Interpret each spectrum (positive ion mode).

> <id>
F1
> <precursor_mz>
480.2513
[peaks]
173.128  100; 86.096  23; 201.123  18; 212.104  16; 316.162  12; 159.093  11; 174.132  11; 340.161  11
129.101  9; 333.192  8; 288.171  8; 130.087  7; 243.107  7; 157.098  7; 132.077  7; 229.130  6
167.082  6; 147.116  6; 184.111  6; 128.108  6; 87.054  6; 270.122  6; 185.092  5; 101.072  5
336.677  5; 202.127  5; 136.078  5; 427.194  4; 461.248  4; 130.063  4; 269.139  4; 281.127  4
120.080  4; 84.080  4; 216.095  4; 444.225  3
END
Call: Fragments with one fitting formula: 157.098 C7H13N2O2+, 130.087 C6H12NO2+, 86.096 C5H12N+. Commonly read as 86.096 (leucine or isoleucine immonium), though other structures fit. Retention 2.8 min.

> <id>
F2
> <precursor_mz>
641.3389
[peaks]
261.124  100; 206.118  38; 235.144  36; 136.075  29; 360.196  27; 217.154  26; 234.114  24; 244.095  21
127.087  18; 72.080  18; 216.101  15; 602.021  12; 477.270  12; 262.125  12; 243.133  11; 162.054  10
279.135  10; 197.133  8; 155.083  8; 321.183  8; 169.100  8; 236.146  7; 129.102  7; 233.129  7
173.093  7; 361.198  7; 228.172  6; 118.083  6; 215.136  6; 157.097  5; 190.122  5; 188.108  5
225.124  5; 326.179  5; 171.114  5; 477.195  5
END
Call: Fragments with one fitting formula: 157.097 C7H13N2O2+, 129.102 C6H13N2O+, 127.087 C6H11N2O+. Retention 2.8 min.

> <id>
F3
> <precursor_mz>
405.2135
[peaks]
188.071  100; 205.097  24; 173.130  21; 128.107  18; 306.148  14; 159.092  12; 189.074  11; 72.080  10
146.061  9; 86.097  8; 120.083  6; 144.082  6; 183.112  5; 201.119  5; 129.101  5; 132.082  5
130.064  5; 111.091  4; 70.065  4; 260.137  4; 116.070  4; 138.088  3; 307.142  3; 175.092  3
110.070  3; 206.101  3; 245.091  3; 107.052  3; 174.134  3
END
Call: Fragments: 205.097 C11H13N2O2+, 188.071 C11H10NO2+, 128.107 C7H14NO+. [M+H]+ of C20H28N4O5; probably CC(C)C(N)C(=O)NC(C(=O)NC(Cc1c[nH]c2ccccc12)C(=O)O)C(C)O or a near isomer. Confidence 0.72. Retention 3.0 min.
Chance of each structure for C20H28N4O5 [M+H]+: CC(C)C(N)C(=O)NC(C(=O)NC(Cc1c[nH]c2ccccc12)C(=O)O)C(C)O (72%); something else (28%)

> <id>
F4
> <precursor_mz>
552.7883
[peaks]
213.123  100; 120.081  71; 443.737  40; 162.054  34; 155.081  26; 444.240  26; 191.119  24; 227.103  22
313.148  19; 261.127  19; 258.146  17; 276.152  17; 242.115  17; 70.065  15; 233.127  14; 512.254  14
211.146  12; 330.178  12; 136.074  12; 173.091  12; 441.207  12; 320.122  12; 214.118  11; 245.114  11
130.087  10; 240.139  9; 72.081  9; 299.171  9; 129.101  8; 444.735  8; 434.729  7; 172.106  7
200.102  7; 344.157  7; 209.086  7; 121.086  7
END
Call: Fragments with one fitting formula: 155.081 C7H11N2O2+, 120.081 C8H10N+, 70.065 C4H8N+. Commonly read as 120.081 (phenylalanine immonium), though other structures fit. Retention 2.7 min.

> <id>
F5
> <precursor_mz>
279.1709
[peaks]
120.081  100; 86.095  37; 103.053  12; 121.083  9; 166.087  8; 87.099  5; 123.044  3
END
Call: [M+H]+ of C15H22N2O3; a weak lead is 2-[[(2S)-2-amino-3-phenylpropanoyl]amino]hexanoic acid, CCCCC(NC(=O)C(N)Cc1ccccc1)C(=O)O or something close to it. A better scan would help confirm this. Confidence 0.52. Retention 3.0 min.

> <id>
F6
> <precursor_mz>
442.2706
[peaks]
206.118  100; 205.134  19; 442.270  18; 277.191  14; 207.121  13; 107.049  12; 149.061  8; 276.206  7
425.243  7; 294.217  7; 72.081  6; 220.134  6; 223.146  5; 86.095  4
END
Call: Likely formula C25H35N3O4 ([M+H]+, ion C25H36N3O4+). Confidence 0.86. Retention 3.1 min.
Chance of each structure for C25H35N3O4 [M+H]+: NCCCCN(CCCNC(=O)CCc1ccc(O)cc1)C(=O)CCc1ccc(O)cc1 (in silico) (11%); O=C(CCc1ccc(O)cc1)NCCCCNCCCNC(=O)CCc1ccc(O)cc1 (in silico) (5%); something else (84%)

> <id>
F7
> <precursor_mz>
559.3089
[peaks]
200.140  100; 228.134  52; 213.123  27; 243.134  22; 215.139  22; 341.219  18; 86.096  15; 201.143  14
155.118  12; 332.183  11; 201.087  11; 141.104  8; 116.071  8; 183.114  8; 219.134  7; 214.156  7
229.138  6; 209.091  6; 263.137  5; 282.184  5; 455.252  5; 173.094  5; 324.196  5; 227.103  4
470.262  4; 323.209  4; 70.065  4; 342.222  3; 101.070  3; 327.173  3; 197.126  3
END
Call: Likely formula C24H42N6O9 ([M+H]+, ion C24H43N6O9+). Confidence 0.90. Retention 3.0 min.

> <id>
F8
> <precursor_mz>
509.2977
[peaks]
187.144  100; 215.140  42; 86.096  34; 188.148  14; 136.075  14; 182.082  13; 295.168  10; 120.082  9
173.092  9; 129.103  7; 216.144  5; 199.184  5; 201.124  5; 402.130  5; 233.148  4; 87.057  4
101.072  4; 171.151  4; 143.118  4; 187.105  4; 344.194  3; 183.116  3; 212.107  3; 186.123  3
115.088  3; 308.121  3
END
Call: Likely formula C25H40N4O7 ([M+H]+, ion C25H41N4O7+). A better scan would help confirm this. Confidence 0.82. Retention 3.1 min.

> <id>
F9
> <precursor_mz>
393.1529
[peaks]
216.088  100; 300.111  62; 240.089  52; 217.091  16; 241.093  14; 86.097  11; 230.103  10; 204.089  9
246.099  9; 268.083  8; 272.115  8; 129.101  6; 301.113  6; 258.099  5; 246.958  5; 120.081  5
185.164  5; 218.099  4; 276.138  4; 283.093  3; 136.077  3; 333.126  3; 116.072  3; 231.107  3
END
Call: Peaks explained: 240.089 C12H10N5O+, 216.088 C10H10N5O+, 86.097 C5H12N+. [M+H]+ of C16H20N6O6; best candidate, uncertain: COC(=O)NC(C(=O)OC)C(O)Cc1c(C)nc2n(C)c3nc[nH]c3c(=O)n12. Confidence 0.64. Retention 2.8 min.
Chance of each structure for C16H20N6O6 [M+H]+: COC(=O)NC(C(=O)OC)C(O)Cc1c(C)nc2n(C)c3nc[nH]c3c(=O)n12 (64%); COC(=O)NC(CC(O)c1c(C)nc2n(C)c3nc[nH]c3c(=O)n12)C(=O)OC (in silico) (3%); something else (33%)

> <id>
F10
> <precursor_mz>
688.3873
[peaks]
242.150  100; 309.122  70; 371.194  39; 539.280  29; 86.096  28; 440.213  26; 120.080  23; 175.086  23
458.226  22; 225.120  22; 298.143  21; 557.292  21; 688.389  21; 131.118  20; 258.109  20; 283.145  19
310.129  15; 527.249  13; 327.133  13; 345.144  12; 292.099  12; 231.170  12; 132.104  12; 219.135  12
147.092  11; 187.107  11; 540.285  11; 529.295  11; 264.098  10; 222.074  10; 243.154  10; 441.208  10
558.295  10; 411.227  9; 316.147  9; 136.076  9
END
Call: Fragments: 242.150 C11H20N3O3+, 175.086 C10H11N2O+, 120.080 C8H10N+, 86.096 C5H12N+. Ion formula probably C30H54N7O11+. Confidence 0.53. Retention 3.1 min.

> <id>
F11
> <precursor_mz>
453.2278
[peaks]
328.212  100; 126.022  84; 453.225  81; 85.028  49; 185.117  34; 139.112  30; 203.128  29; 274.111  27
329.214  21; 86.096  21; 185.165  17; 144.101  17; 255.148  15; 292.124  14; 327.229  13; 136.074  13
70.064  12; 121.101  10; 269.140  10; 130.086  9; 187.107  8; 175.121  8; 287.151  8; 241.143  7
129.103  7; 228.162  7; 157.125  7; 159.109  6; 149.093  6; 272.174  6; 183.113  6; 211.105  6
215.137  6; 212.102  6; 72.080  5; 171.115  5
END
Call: Likely formula C19H36N2O8S ([M+H]+, ion C19H37N2O8S+). Confidence 0.86. Retention 2.9 min.
Chance of each structure for C19H36N2O8S [M+H]+: C[N+](C)(C)CC(CC(=O)[O-])OC(=O)CCCCCCCCC(=O)NCCS(=O)(=O)O (in silico) (21%); something else (79%)

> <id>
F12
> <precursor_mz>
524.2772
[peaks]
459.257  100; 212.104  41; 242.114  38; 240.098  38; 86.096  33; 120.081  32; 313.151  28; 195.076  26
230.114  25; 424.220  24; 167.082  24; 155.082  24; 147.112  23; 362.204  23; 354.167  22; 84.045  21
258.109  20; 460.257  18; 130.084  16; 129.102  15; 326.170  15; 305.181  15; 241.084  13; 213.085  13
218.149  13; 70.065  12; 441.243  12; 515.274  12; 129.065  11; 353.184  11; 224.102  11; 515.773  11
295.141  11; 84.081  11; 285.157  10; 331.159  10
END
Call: Fragments with one fitting formula: 147.112 C6H15N2O2+, 120.081 C8H10N+, 86.096 C5H12N+. Commonly read as 120.081 (phenylalanine immonium), 86.096 (leucine or isoleucine immonium), though other structures fit. Retention 3.0 min.

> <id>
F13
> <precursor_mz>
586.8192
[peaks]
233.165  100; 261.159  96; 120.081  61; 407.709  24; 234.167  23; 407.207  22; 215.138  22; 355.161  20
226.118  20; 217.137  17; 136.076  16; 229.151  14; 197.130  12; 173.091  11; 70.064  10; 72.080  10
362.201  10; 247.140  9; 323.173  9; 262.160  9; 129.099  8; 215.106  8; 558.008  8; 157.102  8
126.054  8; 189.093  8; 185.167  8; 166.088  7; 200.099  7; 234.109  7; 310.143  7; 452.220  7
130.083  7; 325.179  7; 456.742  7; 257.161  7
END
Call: Fragments with one fitting formula: 136.076 C8H10NO+, 120.081 C8H10N+, 72.080 C4H10N+. Commonly read as 136.076 (tyrosine immonium), 120.081 (phenylalanine immonium), though other structures fit. Retention 3.0 min.

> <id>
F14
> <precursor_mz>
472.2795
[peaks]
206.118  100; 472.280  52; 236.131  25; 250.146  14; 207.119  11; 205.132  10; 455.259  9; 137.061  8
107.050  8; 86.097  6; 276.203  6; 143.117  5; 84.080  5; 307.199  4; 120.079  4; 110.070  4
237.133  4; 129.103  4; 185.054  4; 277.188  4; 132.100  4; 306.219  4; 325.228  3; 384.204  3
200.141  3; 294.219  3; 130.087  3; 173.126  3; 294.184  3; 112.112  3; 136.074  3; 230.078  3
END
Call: Likely formula C26H37N3O5 ([M+H]+, ion C26H38N3O5+). Confidence 0.84. Retention 3.1 min.
Chance of each structure for C26H37N3O5 [M+H]+: COc1cc(CCC(=O)NCCCCNCCCNC(=O)CCc2ccc(O)cc2)ccc1O (in silico) (17%); COc1cc(CCC(=O)NCCCCNCCCNC(=O)CCc2cccc(O)c2)ccc1O (in silico) (3%); something else (80%)

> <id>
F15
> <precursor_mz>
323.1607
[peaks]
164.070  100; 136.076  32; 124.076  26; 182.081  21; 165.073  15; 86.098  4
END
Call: Main product ions: 164.070 C9H10NO2+, 136.076 C8H10NO+. Ion formula probably C16H23N2O5+. Confidence 0.51. Retention 3.1 min.

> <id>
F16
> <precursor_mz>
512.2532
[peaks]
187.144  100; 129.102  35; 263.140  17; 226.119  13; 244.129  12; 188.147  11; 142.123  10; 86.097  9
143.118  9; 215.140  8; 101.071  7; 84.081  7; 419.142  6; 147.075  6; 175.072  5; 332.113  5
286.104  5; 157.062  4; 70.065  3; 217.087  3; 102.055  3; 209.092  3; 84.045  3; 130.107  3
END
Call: Fragments with one fitting formula: 143.118 C7H15N2O+, 142.123 C8H16NO+, 86.097 C5H12N+. Retention 2.8 min.

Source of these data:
Organism or sample type: Acinonyx jubatus
MS platform: maXis
Sample: extract: 50% methanol; material: feces; method: C18 UHPLC, maXis Q-TOF, positive mode; treatment: beef-only diet
Study: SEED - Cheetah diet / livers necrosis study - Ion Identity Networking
Tags: cheetah, liver, diet, food, fecal
